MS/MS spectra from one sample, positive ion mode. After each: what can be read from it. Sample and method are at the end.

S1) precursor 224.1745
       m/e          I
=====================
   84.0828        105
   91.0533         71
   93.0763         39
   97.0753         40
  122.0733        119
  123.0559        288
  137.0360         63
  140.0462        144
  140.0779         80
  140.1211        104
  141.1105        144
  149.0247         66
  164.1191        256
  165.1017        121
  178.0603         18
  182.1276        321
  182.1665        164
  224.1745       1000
Losses from the precursor: C3H6 to 182.1276, C3H9N to 165.1017. Formula: undetermined. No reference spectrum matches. RT = 5.1 min

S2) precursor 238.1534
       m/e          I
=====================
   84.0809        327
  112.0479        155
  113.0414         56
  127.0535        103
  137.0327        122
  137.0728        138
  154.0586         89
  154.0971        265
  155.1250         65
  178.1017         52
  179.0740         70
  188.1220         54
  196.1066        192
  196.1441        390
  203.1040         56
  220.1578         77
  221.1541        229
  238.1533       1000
Losses from the precursor: C2H2O to 196.1441, C3H6 to 196.1066. By mass alone: 154.0971 C7H12N3O+, 84.0809 C5H10N+. Formula: undetermined. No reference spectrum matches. RT = 5.1 min

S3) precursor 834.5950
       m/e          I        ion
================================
  184.0736         22
  236.2372         94 C16H30N+
  264.2683         21 C18H34N+
  474.4687         63 C32H60NO+
  492.4788        430 C32H62NO2+
  510.4890         86 C32H64NO3+
  649.5219         19
  654.5340         22 C38H72NO7+
  664.4675         26 C34H66NO11+
  723.5404         78 C42H75O9+
  776.5225         33 C40H74NO13+ (C4H10 lost)
  816.5835        494 C44H82NO12+ (H2O lost)
  834.5939       1000 C44H84NO13+ (precursor)
Tentatively the lipid Hex2Cer 32:1;O2 (C44H83NO13, [M+H]+). Confidence 0.56. RT = 5.2 min

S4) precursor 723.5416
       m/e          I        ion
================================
  540.4744        218 C34H63NNaO2+
  664.4664        357 C36H68NNaO6P+ (C3H9N lost)
  723.5386       1000 C39H77N2NaO6P+ (precursor)
Tentatively the lipid SM 34:2;O2 (C39H77N2O6P, [M+Na]+). Confidence 0.55. RT = 5.2 min

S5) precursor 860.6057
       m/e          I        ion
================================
  208.1349         21 C12H18NO2+
  262.2546        104 C18H32N+
  264.2679         37 C18H34N+
  280.2683         16
  413.2672         52 C26H37O4+
  414.2711         49 C18H40NO9+
  469.3262         34
  470.3292         31 C29H44NO4+
  500.4809         70
  518.4932        464 C34H64NO2+
  536.5045         88 C34H66NO3+
  680.5447         35
  800.4844         20
  800.5269         50 C43H76O13+•
  802.5308        113 C42H76NO13+ (C4H10 lost)
  816.5074         33
  842.5955        488 C46H84NO12+ (H2O lost)
  860.6060       1000 C46H86NO13+ (precursor)
Tentatively the lipid Hex2Cer 34:2;O2 (C46H85NO13, [M+H]+). This scan alone may not settle the call. Confidence 0.69. RT = 5.4 min

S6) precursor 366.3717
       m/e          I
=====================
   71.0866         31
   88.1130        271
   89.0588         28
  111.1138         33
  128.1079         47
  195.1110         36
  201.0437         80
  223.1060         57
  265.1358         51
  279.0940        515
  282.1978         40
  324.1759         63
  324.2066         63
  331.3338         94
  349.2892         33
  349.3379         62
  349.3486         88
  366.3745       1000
Tentative composition C24H48NO+. RT = 5.4 min

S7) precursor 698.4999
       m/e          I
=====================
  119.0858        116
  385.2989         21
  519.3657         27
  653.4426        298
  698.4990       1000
Losses from the precursor: C2H7N to 653.4426. By mass alone: 119.0858 C9H11+. Formula: undetermined. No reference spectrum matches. RT = 5.4 min

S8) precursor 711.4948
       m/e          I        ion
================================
  528.4749        577
  652.4672       1000 C41H64O6+•
Tentative composition C42H67N2O7+. Another ion of the same compound would help confirm this. Confidence 0.83. RT = 5.4 min

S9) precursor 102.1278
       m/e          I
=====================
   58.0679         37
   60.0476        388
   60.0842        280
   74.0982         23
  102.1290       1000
Tentative composition C6H16N+. RT = 5.4 min

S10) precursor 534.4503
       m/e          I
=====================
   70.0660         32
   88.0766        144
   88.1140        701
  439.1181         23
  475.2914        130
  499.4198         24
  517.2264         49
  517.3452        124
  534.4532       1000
Tentative composition C33H60NO4+. This scan alone may not settle the call. RT = 5.4 min

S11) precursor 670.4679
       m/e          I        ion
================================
  119.0853        187   C9H11+
  519.3745         34
  533.3792        103
  653.4410       1000 C40H61O7+ (NH3 lost)
  670.4703        600 C40H64NO7+ (precursor)
C40H64NO7+; most likely C40H60O7 as [M+NH4]+. No structure assigned. Confidence 0.79. RT = 5.4 min.
Ranked candidates for C40H60O7 [M+NH4]+: 0.30 CCCCCCCCCCCCCCCCCC(=O)OCC(O)C1OC(c2ccc(C)cc2)OC2COC(c3ccc(C)cc3)OC21 | 0.03 CCCCCCCCCCCCCCCCCC(=O)OCC(O)C1OC(c2ccc(C)c(C)c2)OC2COC(c3ccccc3)OC21 (in silico) | 0.03 CCCCCCCCCCCCCCCC(=O)OCC(O)C1OC(c2ccc(CC)cc2)OC2COC(c3ccc(CC)cc3)OC21 (in silico) | 0.64 something else

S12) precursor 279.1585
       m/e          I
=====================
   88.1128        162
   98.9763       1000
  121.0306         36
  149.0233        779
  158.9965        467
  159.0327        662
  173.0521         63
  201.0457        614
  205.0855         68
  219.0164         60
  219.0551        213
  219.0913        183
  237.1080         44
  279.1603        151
Reads as calcium adduct ion (CaC10H27N2O4+). Confidence 0.73. RT = 5.4 min

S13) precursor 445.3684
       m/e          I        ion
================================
   81.0725         34
   95.0860         27   C7H11+
  121.1014         26   C9H13+
  139.0762         57 C8H11O2+
  139.1144         35
  163.1482         32  C12H19+
  165.0887         23
  185.1187        135 C10H17O3+
  186.1183         55
  231.1421         33
  289.2885        109  C21H37+
  307.2980        105 C21H39O+
  361.2658         25
  403.3651         43
  417.3732         91 C28H49O2+ (CO lost)
  427.3633         44
  428.3839        252
  445.3655       1000 C29H49O3+ (precursor)
Tentative composition C29H49O3+. This scan alone may not settle the call. Confidence 0.74. RT = 5.5 min

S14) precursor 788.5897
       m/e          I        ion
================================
  184.0731        156
  730.5388       1000 C40H77NO8P+ (C2H6N2 lost)
  788.5815        437
Tentative composition C42H83N3O8P+. Confidence 0.58. RT = 5.6 min.
Ranked candidates for C42H82N3O8P [M+H]+: 0.14 CCCCCCCCCCCCCCCC(=O)OCC(COP(=O)([O-])OCC[N+](C)(C)C)OC(=O)CCCCCCCCCCCCC1(CCCC)N=N1 | 0.05 CCCCCCCCCCCCCCCCCC(=O)OCC(COP(=O)([O-])OCC[N+](C)(C)C)OC(=O)CCCCCCCCCCC1(CCCC)N=N1 | 0.03 CCCCCCCCCCCCCCCCCC(=O)OCC(COP(=O)([O-])OCC[N+](C)(C)C)OC(=O)CCCCC1(CCCCCCCCCC)N=N1 | 0.78 something else

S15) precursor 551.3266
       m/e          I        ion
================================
  327.0788        230 C18H16O4P+
  383.1402        377 C22H24O4P+
  439.2021       1000 C26H32O4P+
  495.2629        624
  551.3286        980 C34H48O4P+ (precursor)
[M+H]+ of C34H47O4P; best candidate, uncertain: bis(2,4-ditert-butylphenyl) phenyl phosphate, CC(C)(C)c1ccc(OP(=O)(Oc2ccccc2)Oc2ccc(C(C)(C)C)cc2C(C)(C)C)c(C(C)(C)C)c1. Class: Organic phosphoric acids and derivatives. Confidence 0.55. RT = 5.6 min.
Ranked candidates for C34H47O4P [M+H]+: 0.55 bis(2,4-ditert-butylphenyl) phenyl phosphate, CC(C)(C)c1ccc(OP(=O)(Oc2ccccc2)Oc2ccc(C(C)(C)C)cc2C(C)(C)C)c(C(C)(C)C)c1 | 0.45 something else

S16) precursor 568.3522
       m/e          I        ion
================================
  327.0769         68 C18H16O4P+
  383.1403        175 C22H24O4P+
  439.2027        531 C26H32O4P+
  495.2654        445 C30H40O4P+ (C4H11N lost)
  551.3292       1000 C34H48O4P+ (NH3 lost)
  568.3546        126 C34H51NO4P+ (precursor)
C34H51NO4P+; most likely C34H47O4P as [M+NH4]+. No structure assigned. Confidence 0.90. RT = 5.6 min.
Ranked candidates for C34H47O4P [M+NH4]+: 0.22 bis(2,4-ditert-butylphenyl) phenyl phosphate, CC(C)(C)c1ccc(OP(=O)(Oc2ccccc2)Oc2ccc(C(C)(C)C)cc2C(C)(C)C)c(C(C)(C)C)c1 | 0.12 CC(C)(C)c1ccc(OP(=O)(Oc2ccc(C(C)(C)C)cc2)Oc2ccc(C(C)(C)C)cc2C(C)(C)C)cc1 (in silico) | 0.66 something else

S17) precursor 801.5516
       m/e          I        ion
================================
  203.1437        113 C14H19O+
  219.1746       1000 C15H23O+
  220.0291         30
  220.1449         52 C12H18N3O+
  728.4626        120 C44H62N3O6+ (C4H11N lost)
  784.5247        408 C48H70N3O6+ (NH3 lost)
  801.5506        542 C48H73N4O6+ (precursor)
[M+NH4]+ of C48H69N3O6; best candidate, uncertain: Irganox 3114, CC(C)(C)c1cc(Cn2c(=O)n(Cc3cc(C(C)(C)C)c(O)c(C(C)(C)C)c3)c(=O)n(Cc3cc(C(C)(C)C)c(O)c(C(C)(C)C)c3)c2=O)cc(C(C)(C)C)c1O. Class: Benzene and substituted derivatives. Confidence 0.66. RT = 5.6 min.
Ranked candidates for C48H69N3O6 [M+NH4]+: 0.66 Irganox 3114, CC(C)(C)c1cc(Cn2c(=O)n(Cc3cc(C(C)(C)C)c(O)c(C(C)(C)C)c3)c(=O)n(Cc3cc(C(C)(C)C)c(O)c(C(C)(C)C)c3)c2=O)cc(C(C)(C)C)c1O | 0.34 something else

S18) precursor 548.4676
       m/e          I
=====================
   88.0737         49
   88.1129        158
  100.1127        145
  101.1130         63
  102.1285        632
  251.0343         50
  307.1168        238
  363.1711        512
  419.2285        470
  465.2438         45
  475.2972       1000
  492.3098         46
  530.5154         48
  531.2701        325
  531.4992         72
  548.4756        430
By mass alone: 102.1285 C6H16N+, 100.1127 C6H14N+, 88.1129 C5H14N+. Formula: undetermined. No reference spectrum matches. RT = 5.6 min

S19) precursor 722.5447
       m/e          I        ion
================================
   86.0985          5
  184.0726         23
  264.2684          6
  280.2613          6 C16H35NNaO+
  462.7965         12
  502.4980         61
  520.5098         68
  656.4228          6
  682.4490         28
  693.0106         63
  693.5176          6 C39H75NaO6P+ (CH3N lost)
  697.4948          6
  720.2352         10
  722.5485       1000 C40H78NNaO6P+ (precursor)
Tentative composition C40H78NNaO6P+. Another ion of the same compound would help confirm this. Confidence 0.73. RT = 5.8 min

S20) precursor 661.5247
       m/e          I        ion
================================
  264.2694         94 C18H34N+
  280.2655         38
  502.4964        387 C34H64NO+
  520.5088       1000 C34H66NO2+
  600.4727         51 C34H67NO5P+ (C2H7NO lost)
  643.5189        150 C36H72N2O5P+ (H2O lost)
  661.5283        822 C36H74N2O6P+ (precursor)
Likely the lipid PE-Cer 34:1;O2 (C36H73N2O6P, [M+H]+). Confidence 0.73. RT = 5.9 min

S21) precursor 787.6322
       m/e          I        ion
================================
  184.0734        664 C5H15NO4P+
  308.3090         50
  550.3326         34
  551.3446         45
  604.4661         35
  659.4358         61
  727.4637         39
  727.5369         39
  727.5656        138 C42H80O7P+ (C2H8N2 lost)
  727.5873         52
  728.4764        269
  729.5874       1000 C41H82N2O6P+ (C3H6O lost)
  729.6382         52
  731.5359         52
  770.4920         40
  770.5155         40
  770.5566         93
  787.6235        854
Tentatively the lipid SM 39:2;O3 (C44H87N2O7P, [M+H]+). Confidence 0.70. RT = 6.0 min

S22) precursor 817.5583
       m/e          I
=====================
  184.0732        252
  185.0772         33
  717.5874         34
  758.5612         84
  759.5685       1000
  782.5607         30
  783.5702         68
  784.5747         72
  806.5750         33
Tentative composition C45H80NNaO8P+. What was isolated is the M+1 isotope of that ion. RT = 6.1 min

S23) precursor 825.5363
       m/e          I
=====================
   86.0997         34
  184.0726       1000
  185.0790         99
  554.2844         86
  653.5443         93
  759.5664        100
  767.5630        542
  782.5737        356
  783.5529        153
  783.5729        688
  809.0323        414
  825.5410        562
Tentative composition C44H78N2O10P+. This scan alone may not settle the call. RT = 6.1 min

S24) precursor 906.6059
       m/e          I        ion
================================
  629.5488       1000 C41H73O4+
  889.5772        149 C47H86O13P+ (NH3 lost)
  906.6060        113 C47H89NO13P+ (precursor)
Tentatively the lipid PI 38:3 (C47H85O13P, [M+NH4]+). Confidence 0.50. RT = 6.1 min

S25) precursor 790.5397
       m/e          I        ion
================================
  125.0003         33
  184.0734       1000 C5H15NO4P+
  550.3279         75 C30H49NO6P+
  605.5486        104 C39H73O4+
  649.5184        588
  788.0541         40
Tentative composition C45H77NO8P+. Class: Glycerophospholipids. Confidence 0.89. RT = 6.3 min

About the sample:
Source: Homo sapiens
Run details: treatment: rest; clinical group: scleroderma, high risk, borderline pulmonary pressures; method: reversed-phase LC-MS, positive mode, QTOF; material: plasma
Project: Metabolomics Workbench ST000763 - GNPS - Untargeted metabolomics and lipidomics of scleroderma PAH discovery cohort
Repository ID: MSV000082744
